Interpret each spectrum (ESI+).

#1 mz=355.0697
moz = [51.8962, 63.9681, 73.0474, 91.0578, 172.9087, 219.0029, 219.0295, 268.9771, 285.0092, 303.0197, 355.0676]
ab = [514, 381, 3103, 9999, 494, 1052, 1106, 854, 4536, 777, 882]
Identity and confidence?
Likely siloxane background ion. (p = 0.95). It comes off at 0.1 min.

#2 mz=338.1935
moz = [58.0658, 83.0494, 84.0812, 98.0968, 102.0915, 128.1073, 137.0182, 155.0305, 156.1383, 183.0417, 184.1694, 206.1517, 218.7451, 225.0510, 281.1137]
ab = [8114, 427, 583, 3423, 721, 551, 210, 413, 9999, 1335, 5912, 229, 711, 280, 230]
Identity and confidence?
[M+Na]+ of C16H29NO5; a weak lead is COC(=O)CCC(=O)OCCN1C(C)(C)CC(O)CC1(C)C or something close to it. This ion alone may not settle the call. (p = 0.52). It comes off at 0.3 min.
Peak assignments: m/z 184.1694 C11H22NO+; m/z 156.1383 C9H18NO+; m/z 128.1073 C7H14NO+; m/z 102.0915 C5H12NO+; m/z 98.0968 C6H12N+; m/z 84.0812 C5H10N+; m/z 83.0494 C5H7O+; m/z 58.0658 C3H8N+

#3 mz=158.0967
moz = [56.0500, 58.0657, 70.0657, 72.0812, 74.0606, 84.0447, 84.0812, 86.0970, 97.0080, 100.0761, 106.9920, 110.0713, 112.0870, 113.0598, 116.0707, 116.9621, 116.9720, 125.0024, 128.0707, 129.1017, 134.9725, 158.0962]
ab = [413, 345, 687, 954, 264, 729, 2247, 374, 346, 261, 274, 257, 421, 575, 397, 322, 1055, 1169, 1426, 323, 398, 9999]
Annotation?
Not annotated. It comes off at 0.2 min.

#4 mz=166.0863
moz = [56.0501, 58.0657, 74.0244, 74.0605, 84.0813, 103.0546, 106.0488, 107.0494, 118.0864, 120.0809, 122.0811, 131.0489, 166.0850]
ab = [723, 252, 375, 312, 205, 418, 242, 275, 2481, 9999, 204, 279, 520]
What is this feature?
Likely Phenylalanine, NC(Cc1ccccc1)C(=O)O (C9H11NO2, [M+H]+). (p = 0.89). It comes off at 0.3 min.
Peak assignments: m/z 166.0850 precursor; m/z 120.0809 C8H10N+ phenylalanine immonium; m/z 103.0546 C8H7+ (CH5NO2 lost); m/z 56.0501 C3H6N+
Structure candidates for C9H11NO2 [M+H]+, most likely first: Phenylalanine, NC(Cc1ccccc1)C(=O)O: 89%; not listed: 11%

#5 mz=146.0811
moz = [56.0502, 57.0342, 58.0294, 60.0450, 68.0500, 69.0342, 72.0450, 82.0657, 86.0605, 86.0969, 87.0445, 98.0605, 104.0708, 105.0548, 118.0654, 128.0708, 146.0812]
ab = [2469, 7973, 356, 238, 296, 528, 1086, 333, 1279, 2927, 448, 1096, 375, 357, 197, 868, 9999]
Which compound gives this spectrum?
Ion C6H12NO3+, likely [M+H]+ of C6H11NO3; structure open. (p = 0.85). It comes off at 0.3 min.
Peak assignments: m/z 146.0812 precursor; m/z 128.0708 C6H10NO2+ (H2O lost); m/z 105.0548 C4H9O3+ (C2H3N lost); m/z 104.0708 C4H10NO2+ (C2H2O lost); m/z 98.0605 C5H8NO+ (CH4O2 lost); m/z 87.0445 C4H7O2+ (C2H5NO lost); m/z 86.0605 C4H8NO+ (C2H4O2 lost); m/z 82.0657 C5H8N+ (CH2O2 + H2O lost); m/z 72.0450 C3H6NO+ (C3H6O2 lost); m/z 69.0342 C4H5O+ (C2H7NO2 lost); m/z 58.0294 C2H4NO+ (C4H8O2 lost); m/z 57.0342 C3H5O+ (C3H7NO2 lost); m/z 56.0502 C3H6N+ (C3H6O3 lost)
Structure candidates for C6H11NO3 [M+H]+, most likely first: [4-(hydroxymethyl)-2-methyl-5H-1,3-oxazol-4-yl]methanol, CC1=NC(CO)(CO)CO1: 23%; OCC12COCN1COC2: 5%; not listed: 72%

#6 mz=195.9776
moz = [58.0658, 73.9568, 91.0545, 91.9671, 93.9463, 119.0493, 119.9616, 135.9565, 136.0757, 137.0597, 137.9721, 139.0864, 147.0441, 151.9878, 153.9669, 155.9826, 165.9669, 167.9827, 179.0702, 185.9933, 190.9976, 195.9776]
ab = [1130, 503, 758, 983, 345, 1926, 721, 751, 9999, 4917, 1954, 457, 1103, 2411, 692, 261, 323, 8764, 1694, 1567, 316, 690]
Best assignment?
Likely inorganic or metal-containing ion. A better scan would help confirm this. (p = 0.78). It comes off at 0.3 min.

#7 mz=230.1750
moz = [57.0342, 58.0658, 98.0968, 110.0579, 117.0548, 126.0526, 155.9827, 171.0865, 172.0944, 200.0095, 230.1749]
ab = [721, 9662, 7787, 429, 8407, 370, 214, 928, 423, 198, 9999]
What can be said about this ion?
Tentatively CC1(C)CC2(CC(C)(C)N1)OCC(CO)O2 (C12H23NO3, [M+H]+). (p = 0.70). It comes off at 0.3 min.
Peak assignments: m/z 230.1749 precursor; m/z 117.0548 C5H9O3+; m/z 98.0968 C6H12N+; m/z 58.0658 C3H8N+; m/z 57.0342 C3H5O+
Structure candidates for C12H23NO3 [M+H]+, most likely first: CC1(C)CC2(CC(C)(C)N1)OCC(CO)O2: 70%; 8,8,10,10-tetramethyl-1,5-dioxa-9-azaspiro[5.5]undecan-3-ol, CC1(C)CC2(CC(C)(C)N1)OCC(O)CO2: 7%; not listed: 23%

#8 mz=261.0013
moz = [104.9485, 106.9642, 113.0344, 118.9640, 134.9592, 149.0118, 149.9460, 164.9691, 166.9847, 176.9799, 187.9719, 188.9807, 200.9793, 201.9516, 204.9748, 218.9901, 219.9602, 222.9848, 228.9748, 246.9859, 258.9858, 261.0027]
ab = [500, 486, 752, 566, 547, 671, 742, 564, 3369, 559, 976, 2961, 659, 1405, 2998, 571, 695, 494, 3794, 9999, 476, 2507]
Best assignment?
Likely inorganic or metal-containing ion. (p = 0.65). It comes off at 0.3 min.

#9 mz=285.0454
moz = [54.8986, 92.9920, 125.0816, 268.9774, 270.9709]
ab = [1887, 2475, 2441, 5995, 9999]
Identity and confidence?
Likely inorganic or metal-containing ion. (p = 0.65). It comes off at 0.1 min.

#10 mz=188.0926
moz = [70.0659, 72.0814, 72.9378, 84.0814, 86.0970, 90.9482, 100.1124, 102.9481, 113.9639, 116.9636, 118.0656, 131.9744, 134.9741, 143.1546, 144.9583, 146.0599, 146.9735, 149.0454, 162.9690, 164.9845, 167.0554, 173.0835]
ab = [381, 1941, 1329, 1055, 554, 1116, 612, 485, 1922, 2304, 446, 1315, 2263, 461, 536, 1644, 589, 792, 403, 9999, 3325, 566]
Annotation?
Likely siloxane background ion. A better scan would help confirm this. (p = 0.93). It comes off at 0.2 min.

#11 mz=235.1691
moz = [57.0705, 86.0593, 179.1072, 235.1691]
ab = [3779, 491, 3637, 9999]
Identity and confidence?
[M+H]+ of C15H22O2; probably 3,5-Ditert-butyl-4-hydroxybenzaldehyde, CC(C)(C)c1cc(C=O)cc(C(C)(C)C)c1O or a near isomer. (p = 0.84). It comes off at 0.2 min.
Peak assignments: m/z 235.1691 precursor; m/z 179.1072 C11H15O2+ (C4H8 lost); m/z 57.0705 C4H9+
Structure candidates for C15H22O2 [M+H]+, most likely first: 3,5-Ditert-butyl-4-hydroxybenzaldehyde, CC(C)(C)c1cc(C=O)cc(C(C)(C)C)c1O: 48%; 3,5-Di-tert-butylsalicylaldehyde, CC(C)(C)c1cc(C=O)c(O)c(C(C)(C)C)c1: 12%; not listed: 40%

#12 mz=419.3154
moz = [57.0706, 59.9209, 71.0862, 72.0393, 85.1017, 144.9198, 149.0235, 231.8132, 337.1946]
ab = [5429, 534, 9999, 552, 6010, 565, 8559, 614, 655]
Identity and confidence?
Ion C26H43O4+, likely [M+H]+ of C26H42O4; structure open. Class: Benzene and substituted derivatives. (p = 0.97). It comes off at 0.1 min.
Peak assignments: m/z 149.0235 C8H5O3+; m/z 85.1017 C6H13+; m/z 71.0862 C5H11+; m/z 57.0706 C4H9+
Structure candidates for C26H42O4 [M+H]+, most likely first: Diisononyl phthalate, CC(C)CCCCCCOC(=O)c1ccccc1C(=O)OCCCCCCC(C)C: 30%; Bis(3,5,5-trimethylhexyl) phthalate, CC(CCOC(=O)c1ccccc1C(=O)OCCC(C)CC(C)(C)C)CC(C)(C)C: 5%; bis(2,4-dimethylheptyl) benzene-1,2-dicarboxylate, CCCC(C)CC(C)COC(=O)c1ccccc1C(=O)OCC(C)CC(C)CCC: 3%; not listed: 62%

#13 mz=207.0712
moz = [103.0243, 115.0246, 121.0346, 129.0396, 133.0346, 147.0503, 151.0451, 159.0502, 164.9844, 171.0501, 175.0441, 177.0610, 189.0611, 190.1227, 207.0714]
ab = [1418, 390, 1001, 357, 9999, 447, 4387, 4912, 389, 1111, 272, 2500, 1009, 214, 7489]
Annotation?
Losses from the precursor: H2O to 189.0611, CH2O to 177.0610, 2 H2O to 171.0501. It comes off at 0.3 min.

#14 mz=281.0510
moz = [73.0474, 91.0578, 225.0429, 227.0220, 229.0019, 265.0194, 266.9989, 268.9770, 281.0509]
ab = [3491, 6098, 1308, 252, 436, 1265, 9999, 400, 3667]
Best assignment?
Likely siloxane background ion. (p = 0.95). It comes off at 0.0 min.

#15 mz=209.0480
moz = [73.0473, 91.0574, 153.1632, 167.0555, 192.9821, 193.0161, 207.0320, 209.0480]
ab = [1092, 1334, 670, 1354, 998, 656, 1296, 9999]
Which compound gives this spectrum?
Likely siloxane background ion. (p = 0.95). It comes off at 0.1 min.

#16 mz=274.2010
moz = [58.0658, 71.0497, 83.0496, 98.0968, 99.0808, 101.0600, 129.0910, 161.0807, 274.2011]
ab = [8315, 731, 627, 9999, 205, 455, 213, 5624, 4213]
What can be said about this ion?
Ion formula probably C14H28NO4+. (p = 0.73). It comes off at 0.3 min.
Peak assignments: m/z 274.2011 precursor; m/z 161.0807 C7H13O4+; m/z 101.0600 C5H9O2+; m/z 98.0968 C6H12N+; m/z 83.0496 C5H7O+; m/z 71.0497 C4H7O+; m/z 58.0658 C3H8N+

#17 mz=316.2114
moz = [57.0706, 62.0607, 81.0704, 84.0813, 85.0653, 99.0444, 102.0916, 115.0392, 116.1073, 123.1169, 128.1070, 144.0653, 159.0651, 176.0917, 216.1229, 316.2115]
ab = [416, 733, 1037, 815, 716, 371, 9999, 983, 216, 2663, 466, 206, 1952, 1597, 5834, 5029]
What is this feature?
[M+H]+ of C16H29NO5; a weak lead is COC(=O)CCC(=O)OCCN1C(C)(C)CC(O)CC1(C)C or something close to it. (p = 0.52). It comes off at 0.3 min.
Peak assignments: m/z 316.2115 precursor; m/z 216.1229 C10H18NO4+; m/z 176.0917 C7H14NO4+; m/z 159.0651 C7H11O4+; m/z 128.1070 C7H14NO+; m/z 123.1169 C9H15+; m/z 115.0392 C5H7O3+; m/z 102.0916 C5H12NO+; m/z 85.0653 C5H9O+; m/z 84.0813 C5H10N+; m/z 81.0704 C6H9+; m/z 62.0607 C2H8NO+; m/z 57.0706 C4H9+
Structure candidates for C16H29NO5 [M+H]+, most likely first: COC(=O)CCC(=O)OCCN1C(C)(C)CC(O)CC1(C)C: 32%; C=C(CC(=O)OC)OOCCN1C(C)(C)CC(O)CC1(C)C: 6%; COC(=O)CCC(=O)OCCN1C(C)(C)CCC(O)C1(C)C: 5%; COC(=O)CCC(=O)OC1CC(C)(C)N(CCO)C(C)(C)C1 (in silico): 3%; not listed: 54%

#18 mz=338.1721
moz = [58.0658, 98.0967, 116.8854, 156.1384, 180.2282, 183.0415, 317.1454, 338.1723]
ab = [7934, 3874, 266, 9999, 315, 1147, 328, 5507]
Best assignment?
Fragments with one fitting formula: 156.1384 C9H18NO+, 98.0967 C6H12N+. It comes off at 0.3 min.

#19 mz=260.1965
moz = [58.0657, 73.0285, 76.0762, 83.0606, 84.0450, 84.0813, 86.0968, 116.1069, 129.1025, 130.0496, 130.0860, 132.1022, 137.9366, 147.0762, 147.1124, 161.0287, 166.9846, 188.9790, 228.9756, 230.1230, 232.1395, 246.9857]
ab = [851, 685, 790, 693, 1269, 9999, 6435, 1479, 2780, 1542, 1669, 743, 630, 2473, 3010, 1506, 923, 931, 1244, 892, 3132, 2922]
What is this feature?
Fragments with one fitting formula: 132.1022 C6H14NO2+, 129.1025 C6H13N2O+, 116.1069 C6H14NO+, 86.0968 C5H12N+, 84.0813 C5H10N+, 84.0450 C4H6NO+, 83.0606 C4H7N2+, 76.0762 C3H10NO+, 73.0285 C3H5O2+, 58.0657 C3H8N+. Commonly read as 86.0968 (leucine or isoleucine immonium), 84.0813 (lysine or pipecolate immonium), though other structures fit. It comes off at 0.3 min.

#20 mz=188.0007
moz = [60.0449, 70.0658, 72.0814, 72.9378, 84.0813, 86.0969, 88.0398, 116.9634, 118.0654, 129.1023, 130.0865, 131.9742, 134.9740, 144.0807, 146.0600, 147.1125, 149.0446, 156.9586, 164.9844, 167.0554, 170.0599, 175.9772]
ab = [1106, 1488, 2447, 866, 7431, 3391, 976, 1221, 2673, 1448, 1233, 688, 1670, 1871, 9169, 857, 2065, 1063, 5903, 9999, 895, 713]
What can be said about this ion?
Likely inorganic or metal-containing ion. A better scan would help confirm this. (p = 0.78). It comes off at 0.2 min.

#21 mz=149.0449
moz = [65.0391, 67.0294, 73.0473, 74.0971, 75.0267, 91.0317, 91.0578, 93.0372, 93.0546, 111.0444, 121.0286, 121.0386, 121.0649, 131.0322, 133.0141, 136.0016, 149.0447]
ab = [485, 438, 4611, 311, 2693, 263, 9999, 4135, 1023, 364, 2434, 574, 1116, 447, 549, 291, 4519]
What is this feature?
Fragments with one fitting formula: 93.0546 C3H9O3+. It comes off at 0.0 min.

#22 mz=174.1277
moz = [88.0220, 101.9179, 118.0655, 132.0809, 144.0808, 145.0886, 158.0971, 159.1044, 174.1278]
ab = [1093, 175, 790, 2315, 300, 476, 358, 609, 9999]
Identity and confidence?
Likely 2,2,4-Trimethyl-1,2-dihydroquinoline, CC1=CC(C)(C)Nc2ccccc21 (C12H15N, [M+H]+). Class: Quinolines and derivatives. (p = 0.77). It comes off at 0.1 min.
Peak assignments: m/z 174.1278 precursor; m/z 159.1044 C11H13N+•; m/z 158.0971 C11H12N+ (CH4 lost); m/z 145.0886 C10H11N+•; m/z 144.0808 C10H10N+ (C2H6 lost); m/z 132.0809 C9H10N+ (C3H6 lost); m/z 118.0655 C8H8N+ (C4H8 lost)
Structure candidates for C12H15N [M+H]+, most likely first: 2,2,4-Trimethyl-1,2-dihydroquinoline, CC1=CC(C)(C)Nc2ccccc21: 77%; not listed: 23%

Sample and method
Sample origin: Escherichia coli
MS platform: Q Exactive HF
Run details: extract: ethyl acetate, resuspended in 50% methanol; genotype: wild type; treatment: incubated with E. coli CutA; strain: BW25113; material: cell extract
Study: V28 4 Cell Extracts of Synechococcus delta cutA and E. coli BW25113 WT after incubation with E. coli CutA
